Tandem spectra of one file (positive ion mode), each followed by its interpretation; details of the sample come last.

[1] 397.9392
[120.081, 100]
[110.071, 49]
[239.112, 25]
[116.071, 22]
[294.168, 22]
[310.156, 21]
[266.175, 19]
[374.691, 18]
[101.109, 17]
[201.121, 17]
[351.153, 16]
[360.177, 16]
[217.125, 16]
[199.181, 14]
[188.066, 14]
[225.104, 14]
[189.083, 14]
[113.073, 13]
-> Low-mass fragments fit 120.081 C8H10N+, 116.071 C5H10NO2+, 101.109 C5H13N2+. Possible markers: 120.081 (phenylalanine immonium). No confident formula. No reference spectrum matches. Retention 197 s.

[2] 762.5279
[184.073, 100]
[577.515, 29] [C37H69O4+ (loss of C3H8NO6P)]
[473.222, 12]
[579.536, 11] [C37H71O4+ (loss of C3H6NO6P)]
[146.096, 10] [C10H12N+]
[658.068, 10]
[492.831, 10]
[578.529, 10] [C33H73NO4P+ (loss of C7H4O6)]
[129.099, 10]
[600.951, 10]
[654.374, 9]
[186.075, 9]
[567.314, 9]
[125.001, 8]
[196.111, 8]
[666.720, 8]
[544.324, 8] [C24H51NO10P+]
[86.099, 8]
-> C40H77NO10P+; most likely C40H76NO10P as [M+H]+. No structure assigned. Likely class: Glycerophospholipids. Retention 348 s.

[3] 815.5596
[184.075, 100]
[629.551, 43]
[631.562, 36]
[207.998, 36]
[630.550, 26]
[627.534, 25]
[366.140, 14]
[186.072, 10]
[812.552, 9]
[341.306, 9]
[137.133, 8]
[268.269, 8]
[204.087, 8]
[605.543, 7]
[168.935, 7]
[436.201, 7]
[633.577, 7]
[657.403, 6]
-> Low-mass fragments fit 137.133 C10H17+. No confident formula. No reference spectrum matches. Retention 375 s.

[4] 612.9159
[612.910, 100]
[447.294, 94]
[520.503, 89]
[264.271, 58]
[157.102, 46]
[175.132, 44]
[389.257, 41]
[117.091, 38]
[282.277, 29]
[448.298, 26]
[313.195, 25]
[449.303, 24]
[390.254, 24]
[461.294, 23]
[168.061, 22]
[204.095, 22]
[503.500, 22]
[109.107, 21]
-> Low-mass fragments fit 157.102 C12H13+. No confident formula. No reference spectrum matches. Retention 505 s.

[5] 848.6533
[184.072, 100]
[789.576, 15] [C47H82O7P+ (loss of C3H9N)]
[185.078, 14]
[848.651, 10] [C50H91NO7P+ precursor]
[790.571, 8] [C46H81NO7P+ (loss of C4H10)]
[791.604, 7]
[792.605, 6]
[845.624, 5]
[846.630, 5]
[787.557, 5]
[788.565, 4]
-> A weak lead: PC O-42:6, C50H90NO7P, [M+H]+. A better scan would help confirm this. Retention 533 s.

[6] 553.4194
[254.137, 100] [C13H20NO4+]
[234.112, 71] [C13H16NO3+]
[190.120, 48]
[236.126, 44] [C13H18NO3+]
[252.124, 23] [C13H18NO4+]
[208.128, 22]
[206.116, 20] [C12H16NO2+]
[179.100, 14] [C6H15N2O4+]
[165.131, 13]
[133.974, 10]
[196.132, 10] [C11H18NO2+]
[172.111, 9] [C12H14N+]
[121.064, 9] [C8H9O+]
[180.139, 9] [C11H18NO+]
[207.123, 9]
[162.127, 9] [C11H16N+]
[181.143, 9]
[233.217, 8]
-> Ion formula probably C31H57N2O6+. Retention 579 s.

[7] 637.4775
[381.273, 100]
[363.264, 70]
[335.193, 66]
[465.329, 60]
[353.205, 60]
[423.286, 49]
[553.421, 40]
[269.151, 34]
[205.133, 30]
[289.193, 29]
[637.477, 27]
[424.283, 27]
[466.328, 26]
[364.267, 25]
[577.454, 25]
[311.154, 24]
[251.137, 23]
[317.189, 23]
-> Mass differences fit C2H4O2 to 577.454. Candidate ion formulas, none certain: C36H65N2O7+, score 0.09. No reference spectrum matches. Retention 585 s.

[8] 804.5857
[184.072, 100]
[625.514, 58]
[747.490, 42]
[146.982, 41] [C4H4O4P+]
[749.505, 39]
[623.498, 36]
[601.518, 21] [C39H69O4+]
[624.506, 19] [C37H71NO4P+ (loss of C10H12O3)]
[804.589, 11] [C47H83NO7P+ precursor]
[603.527, 10]
[361.271, 10] [C23H37O3+]
[748.502, 9]
[467.249, 9]
[185.075, 8]
[758.511, 8]
[761.554, 7]
[389.297, 7]
[660.520, 6]
-> Ion formula probably C47H83NO7P+. This spectrum alone may not be enough to confirm it. Retention 680 s.

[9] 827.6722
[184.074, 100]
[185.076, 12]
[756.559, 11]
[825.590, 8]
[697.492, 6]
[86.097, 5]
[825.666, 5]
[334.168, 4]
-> Likely the lipid PC O-40:3 (C48H92NO7P, [M+H]+). What was isolated is the M+1 isotope of that ion. Retention 689 s.

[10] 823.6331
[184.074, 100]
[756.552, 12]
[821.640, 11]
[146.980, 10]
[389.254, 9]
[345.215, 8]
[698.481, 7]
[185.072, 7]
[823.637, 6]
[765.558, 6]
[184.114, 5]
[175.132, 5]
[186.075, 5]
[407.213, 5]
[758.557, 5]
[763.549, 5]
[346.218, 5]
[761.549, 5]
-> Likely the lipid PC O-40:5 (C48H88NO7P, [M+H]+). What was isolated is the M+1 isotope of that ion. Retention 699 s.

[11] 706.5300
[184.073, 100]
[706.525, 47]
[177.088, 29]
[594.405, 19]
[337.228, 12]
[193.120, 9] [C12H17O2+]
[265.177, 9] [C16H25O3+]
[339.288, 7] [C21H39O3+]
[704.555, 7]
[185.086, 7]
[260.136, 7]
[235.172, 7]
[596.396, 6]
[288.122, 6]
[554.412, 6] [C28H61NO7P+ (loss of C10H16O)]
[474.325, 6]
[353.260, 6]
[340.285, 6] [C20H38NO3+]
-> Ion formula probably C38H77NO8P+. A better scan would help confirm this. Retention 710 s.

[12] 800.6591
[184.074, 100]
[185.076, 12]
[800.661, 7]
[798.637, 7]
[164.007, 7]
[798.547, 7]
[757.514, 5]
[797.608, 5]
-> C46H91NO7P+; most likely C46H90NO7P as [M+H]+. No structure assigned. Likely class: Glycerophospholipids. A better scan would help confirm this. Retention 718 s.

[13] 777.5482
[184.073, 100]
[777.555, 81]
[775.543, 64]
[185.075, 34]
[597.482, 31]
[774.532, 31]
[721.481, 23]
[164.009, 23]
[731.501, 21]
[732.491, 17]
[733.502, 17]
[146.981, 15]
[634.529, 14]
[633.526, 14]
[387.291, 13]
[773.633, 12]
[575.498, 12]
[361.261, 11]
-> Mass differences fit C2H7N to 732.491, C2H6O to 731.501, C4H8 to 721.481, C6H12O6 to 597.482. No confident formula. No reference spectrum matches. Retention 736 s.

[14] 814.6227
[184.072, 100]
[811.591, 17]
[812.613, 15]
[627.529, 13]
[752.522, 9]
[146.983, 8] [C4H4O4P+]
[186.075, 8] [C8H12NO4+]
[629.550, 7] [C41H73O4+ (loss of C5H16NO4P)]
[185.078, 6]
[757.520, 5]
[810.585, 4]
[264.269, 4] [C18H34N+]
-> C46H89NO8P+; most likely C46H88NO8P as [M+H]+. No structure assigned. Likely class: Glycerophospholipids. A better scan would help confirm this. Retention 772 s.

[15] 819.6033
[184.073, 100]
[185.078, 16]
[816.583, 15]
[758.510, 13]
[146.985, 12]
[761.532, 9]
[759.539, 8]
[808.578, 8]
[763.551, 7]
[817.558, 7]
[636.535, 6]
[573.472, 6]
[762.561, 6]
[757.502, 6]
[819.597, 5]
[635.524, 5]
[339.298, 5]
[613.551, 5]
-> A weak lead: PC O-40:7, C48H84NO7P, [M+H]+. What was isolated is the M+1 isotope of that ion. Retention 787 s.

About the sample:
Organism: Homo sapiens
Mass spectrometer: maXis
Preparation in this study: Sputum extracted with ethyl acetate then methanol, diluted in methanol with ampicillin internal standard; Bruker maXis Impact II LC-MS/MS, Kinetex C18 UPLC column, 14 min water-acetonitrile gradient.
This injection: extract: ethyl acetate and methanol; material: sputum; clinical group: cystic fibrosis; method: Bruker maXis Impact II, C18 reversed-phase LC-MS/MS
Project: Longitudinal CF Sputum Samples
Accession: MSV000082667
